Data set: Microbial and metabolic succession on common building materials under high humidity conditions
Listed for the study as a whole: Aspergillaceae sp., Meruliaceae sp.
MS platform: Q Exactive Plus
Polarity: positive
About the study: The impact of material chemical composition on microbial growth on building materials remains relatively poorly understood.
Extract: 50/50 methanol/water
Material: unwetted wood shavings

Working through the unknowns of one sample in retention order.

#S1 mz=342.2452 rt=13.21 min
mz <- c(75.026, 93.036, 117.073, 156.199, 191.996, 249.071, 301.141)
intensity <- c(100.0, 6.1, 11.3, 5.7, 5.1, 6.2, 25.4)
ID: Formula candidates: C19H36NO2S+, score 0.45. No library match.

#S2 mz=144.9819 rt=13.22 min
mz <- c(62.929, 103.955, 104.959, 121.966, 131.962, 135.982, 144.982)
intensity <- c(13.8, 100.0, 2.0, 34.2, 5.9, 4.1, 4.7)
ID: Reads as inorganic or metal-containing ion. Confidence 0.80.

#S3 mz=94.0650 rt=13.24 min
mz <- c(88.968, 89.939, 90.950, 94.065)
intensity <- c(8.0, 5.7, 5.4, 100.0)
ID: Best ion formula, uncertain: C6H8N+.

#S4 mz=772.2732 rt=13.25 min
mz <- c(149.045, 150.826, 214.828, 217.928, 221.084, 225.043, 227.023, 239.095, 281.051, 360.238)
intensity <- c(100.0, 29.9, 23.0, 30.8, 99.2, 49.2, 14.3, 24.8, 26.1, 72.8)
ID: Reads as siloxane background ion. Confidence 0.95.

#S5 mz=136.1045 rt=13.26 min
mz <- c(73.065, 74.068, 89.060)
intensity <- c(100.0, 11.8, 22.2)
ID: [M+H]+ of C6H14O3, probably 2-(2-Ethoxyethoxy)ethanol, CCOCCOCCO. Likely class: Organooxygen compounds. What was isolated is the M+1 isotope of that ion. Confidence 0.75.

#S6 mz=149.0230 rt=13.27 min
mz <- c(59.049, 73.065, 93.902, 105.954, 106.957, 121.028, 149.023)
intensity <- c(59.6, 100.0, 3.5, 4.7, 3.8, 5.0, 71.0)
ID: Composition C8H5O3+; not identified further. This scan alone may not settle the call. Some main peaks are unassigned, so the spectrum may be mixed.

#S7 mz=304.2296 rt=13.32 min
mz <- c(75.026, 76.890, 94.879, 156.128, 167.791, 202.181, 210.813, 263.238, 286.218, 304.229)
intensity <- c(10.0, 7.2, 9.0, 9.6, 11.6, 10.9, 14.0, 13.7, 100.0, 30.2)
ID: Best ion formula, uncertain: C16H34NO2S+. This scan alone may not settle the call.

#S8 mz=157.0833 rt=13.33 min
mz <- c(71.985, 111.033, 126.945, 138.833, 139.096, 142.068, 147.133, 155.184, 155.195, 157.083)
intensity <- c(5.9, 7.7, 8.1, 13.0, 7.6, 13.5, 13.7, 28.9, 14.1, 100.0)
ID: Composition C6H14NaO3+; not identified further. Another ion of the same compound would help confirm this.

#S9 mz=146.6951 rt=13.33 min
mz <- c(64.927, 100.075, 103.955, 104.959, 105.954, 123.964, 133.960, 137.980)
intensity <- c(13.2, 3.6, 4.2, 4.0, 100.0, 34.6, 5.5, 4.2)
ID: Reads as inorganic or metal-containing ion. Confidence 0.65.

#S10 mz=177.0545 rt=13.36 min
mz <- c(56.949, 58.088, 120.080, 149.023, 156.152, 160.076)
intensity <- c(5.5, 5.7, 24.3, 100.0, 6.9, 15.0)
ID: Mass differences fit C2H4 to 149.023. Formula candidates: C10H9O3+, score 0.71. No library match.

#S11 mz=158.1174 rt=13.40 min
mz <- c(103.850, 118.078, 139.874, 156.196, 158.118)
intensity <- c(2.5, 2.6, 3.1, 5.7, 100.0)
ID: Best ion formula, uncertain: C8H16NO2+.

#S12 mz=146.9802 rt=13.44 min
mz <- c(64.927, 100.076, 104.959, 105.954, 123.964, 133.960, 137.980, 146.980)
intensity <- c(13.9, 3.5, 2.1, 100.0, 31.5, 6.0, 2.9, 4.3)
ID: Reads as inorganic or metal-containing ion. This scan alone may not settle the call. Confidence 0.78.

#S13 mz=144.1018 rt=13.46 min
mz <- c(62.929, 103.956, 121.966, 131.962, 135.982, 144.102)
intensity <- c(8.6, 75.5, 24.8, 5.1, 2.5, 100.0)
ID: Best ion formula, uncertain: C7H14NO2+. Some main peaks are unassigned, so the spectrum may be mixed.

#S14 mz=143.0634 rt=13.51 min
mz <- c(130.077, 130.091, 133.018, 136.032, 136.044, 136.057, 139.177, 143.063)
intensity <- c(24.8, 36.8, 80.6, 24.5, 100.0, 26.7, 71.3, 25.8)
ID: Best ion formula, uncertain: C6H11N2S+. This scan alone may not settle the call. Some main peaks are unassigned, so the spectrum may be mixed.

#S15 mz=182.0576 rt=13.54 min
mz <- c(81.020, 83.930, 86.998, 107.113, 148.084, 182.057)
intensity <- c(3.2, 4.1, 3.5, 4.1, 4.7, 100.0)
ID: Best ion formula, uncertain: C7H13KNO2+. Another ion of the same compound would help confirm this.

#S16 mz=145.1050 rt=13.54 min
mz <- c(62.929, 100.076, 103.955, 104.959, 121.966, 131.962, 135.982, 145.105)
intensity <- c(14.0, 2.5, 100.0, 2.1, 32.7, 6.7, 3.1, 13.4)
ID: Best ion formula, uncertain: C7H14NO2+. What was isolated is the M+1 isotope of that ion.

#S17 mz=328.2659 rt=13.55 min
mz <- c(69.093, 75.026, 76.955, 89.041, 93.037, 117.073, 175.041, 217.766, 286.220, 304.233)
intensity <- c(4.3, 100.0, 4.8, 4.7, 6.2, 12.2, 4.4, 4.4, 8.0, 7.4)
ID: Formula candidates: C19H38NOS+, score 0.21. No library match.

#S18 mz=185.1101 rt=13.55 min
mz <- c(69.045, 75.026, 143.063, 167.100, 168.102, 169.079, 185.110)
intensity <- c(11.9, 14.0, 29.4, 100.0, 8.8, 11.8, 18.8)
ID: Mass differences fit H2O to 167.100, C3H6 to 143.063. Small ions: 69.045 C3H5N2+. No formula scored well. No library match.

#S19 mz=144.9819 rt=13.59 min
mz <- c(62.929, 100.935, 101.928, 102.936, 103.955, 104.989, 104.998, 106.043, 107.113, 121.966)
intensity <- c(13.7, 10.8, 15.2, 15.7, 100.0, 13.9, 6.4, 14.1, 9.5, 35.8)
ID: Reads as inorganic or metal-containing ion. Confidence 0.80.

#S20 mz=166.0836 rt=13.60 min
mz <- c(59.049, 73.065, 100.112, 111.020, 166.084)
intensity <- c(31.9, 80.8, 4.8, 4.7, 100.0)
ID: Best ion formula, uncertain: C7H13NNaO2+. This scan alone may not settle the call. Confidence 0.71.
Chance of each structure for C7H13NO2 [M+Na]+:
- Dimethylaminoethyl acrylate, C=CC(=O)OCCN(C)C, p=0.10
- not listed, p=0.90
Annotated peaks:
- 59.049 = C3H7O+
- 73.065 = C4H9O+ loss of C3H4NNaO
- 166.084 = C7H13NNaO2+ (precursor)

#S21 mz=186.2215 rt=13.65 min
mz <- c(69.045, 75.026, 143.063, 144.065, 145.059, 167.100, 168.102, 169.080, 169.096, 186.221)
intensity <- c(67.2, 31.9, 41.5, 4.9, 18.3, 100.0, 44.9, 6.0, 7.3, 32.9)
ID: Best ion formula, uncertain: C12H28N+. This scan alone may not settle the call. Some main peaks are unassigned, so the spectrum may be mixed.

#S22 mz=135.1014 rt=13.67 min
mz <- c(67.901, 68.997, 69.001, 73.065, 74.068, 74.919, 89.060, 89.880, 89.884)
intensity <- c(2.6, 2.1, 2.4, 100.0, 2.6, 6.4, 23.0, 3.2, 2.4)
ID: [M+H]+ of C6H14O3, probably 2-(2-Ethoxyethoxy)ethanol, CCOCCOCCO. Likely class: Organooxygen compounds. Confidence 0.80.
Chance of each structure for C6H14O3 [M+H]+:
- 2-(2-Ethoxyethoxy)ethanol, CCOCCOCCO, p=0.80
- not listed, p=0.20
Annotated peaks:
- 73.065 = C4H9O+ from *CCOCC
- 89.060 = C4H9O2+ loss of C2H6O

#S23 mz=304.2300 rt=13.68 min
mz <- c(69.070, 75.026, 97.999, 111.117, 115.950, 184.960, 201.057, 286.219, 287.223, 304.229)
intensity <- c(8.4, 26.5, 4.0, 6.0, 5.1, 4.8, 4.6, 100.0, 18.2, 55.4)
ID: Composition C16H34NO2S+; not identified further. This scan alone may not settle the call. Confidence 0.90.
Chance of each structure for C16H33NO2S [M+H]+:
- 4-[[methyl(9-sulfanylnonyl)amino]methyl]oxan-4-ol, CN(CCCCCCCCCS)CC1(O)CCOCC1, p=0.21
- not listed, p=0.79
Annotated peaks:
- 69.070 = C5H9+
- 75.026 = C3H7S+
- 111.117 = C8H15+
- 286.219 = C16H32NOS+ loss of H2O
- 304.229 = C16H34NO2S+ (precursor)

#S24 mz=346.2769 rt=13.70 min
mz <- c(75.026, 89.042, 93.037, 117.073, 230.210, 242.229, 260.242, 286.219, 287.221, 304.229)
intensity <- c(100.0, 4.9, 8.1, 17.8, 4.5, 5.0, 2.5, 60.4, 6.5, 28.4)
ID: Mass differences fit C3H6 to 304.229. Formula candidates: C19H40NO2S+, score 0.23. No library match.

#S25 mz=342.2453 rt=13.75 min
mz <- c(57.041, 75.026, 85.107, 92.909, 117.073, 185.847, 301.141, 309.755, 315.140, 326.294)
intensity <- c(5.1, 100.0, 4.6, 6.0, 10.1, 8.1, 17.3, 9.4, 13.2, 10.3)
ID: Formula candidates: C19H36NO2S+, score 0.13. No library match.

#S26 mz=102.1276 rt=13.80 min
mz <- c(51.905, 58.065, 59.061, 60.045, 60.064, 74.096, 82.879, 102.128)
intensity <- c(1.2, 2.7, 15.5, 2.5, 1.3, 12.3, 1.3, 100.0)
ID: Composition C6H16N+; not identified further.

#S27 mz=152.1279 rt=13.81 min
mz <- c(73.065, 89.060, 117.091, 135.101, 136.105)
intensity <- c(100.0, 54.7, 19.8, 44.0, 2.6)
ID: [M+NH4]+ of C6H14O3, probably 2-(2-Ethoxyethoxy)ethanol, CCOCCOCCO. Likely class: Organooxygen compounds. Confidence 0.81.
Chance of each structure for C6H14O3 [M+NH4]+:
- 2-(2-Ethoxyethoxy)ethanol, CCOCCOCCO, p=0.81
- not listed, p=0.19
Annotated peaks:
- 73.065 = C4H9O+ from *CCOCC
- 89.060 = C4H9O2+ loss of C2H9NO
- 117.091 = C6H13O2+ loss of H2O + NH3
- 135.101 = C6H15O3+ loss of NH3

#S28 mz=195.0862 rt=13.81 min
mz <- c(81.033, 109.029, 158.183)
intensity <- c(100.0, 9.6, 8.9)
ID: Ion C7H15O6+, likely [M+H]+ of C7H14O6; structure open. Confidence 0.85.
Chance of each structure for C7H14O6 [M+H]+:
- Quebrachitol, COC1C(O)C(O)C(O)C(O)C1O, p=0.26
- Methyl beta-galactoside, COC1OC(CO)C(O)C(O)C1O, p=0.24
- 5-[(1R)-1-hydroxy-2-methoxyethyl]oxolane-2,3,4-triol, COCC(O)C1OC(O)C(O)C1O, p=0.11
- not listed, p=0.39
Annotated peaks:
- 81.033 = C5H5O+
- 109.029 = C6H5O2+ loss of CH10O4

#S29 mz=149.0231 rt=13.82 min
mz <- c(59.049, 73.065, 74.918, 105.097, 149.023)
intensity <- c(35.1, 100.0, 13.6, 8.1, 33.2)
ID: Composition C8H5O3+; not identified further. This scan alone may not settle the call. Some main peaks are unassigned, so the spectrum may be mixed.

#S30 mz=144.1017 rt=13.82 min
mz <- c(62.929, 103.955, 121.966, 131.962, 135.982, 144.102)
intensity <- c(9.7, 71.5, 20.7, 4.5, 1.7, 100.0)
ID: Best ion formula, uncertain: C7H14NO2+.

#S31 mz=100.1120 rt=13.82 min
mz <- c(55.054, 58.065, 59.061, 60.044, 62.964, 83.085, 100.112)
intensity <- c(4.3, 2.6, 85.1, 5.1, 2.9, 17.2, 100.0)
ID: Composition C6H14N+; not identified further.

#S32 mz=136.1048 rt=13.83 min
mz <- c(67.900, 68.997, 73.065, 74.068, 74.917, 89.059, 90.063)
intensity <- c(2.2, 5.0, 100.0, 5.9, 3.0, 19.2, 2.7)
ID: [M+H]+ of C6H14O3, probably 2-(2-Ethoxyethoxy)ethanol, CCOCCOCCO. Likely class: Organooxygen compounds. What was isolated is the M+1 isotope of that ion. Confidence 0.76.

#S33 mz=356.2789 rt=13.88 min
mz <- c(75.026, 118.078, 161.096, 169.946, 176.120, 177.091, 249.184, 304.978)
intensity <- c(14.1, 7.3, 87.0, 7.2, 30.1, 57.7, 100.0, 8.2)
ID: Best ion formula, uncertain: C20H38NO4+. Confidence 0.78.
Annotated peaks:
- 161.096 = C11H13O+
- 176.120 = C12H16O+•
- 177.091 = C11H13O2+

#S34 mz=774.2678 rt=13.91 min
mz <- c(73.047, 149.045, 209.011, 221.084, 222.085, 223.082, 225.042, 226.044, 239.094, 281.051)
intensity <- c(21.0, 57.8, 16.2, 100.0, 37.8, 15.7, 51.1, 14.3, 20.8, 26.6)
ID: Small ions: 149.045 C5H9O5+. No formula scored well. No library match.
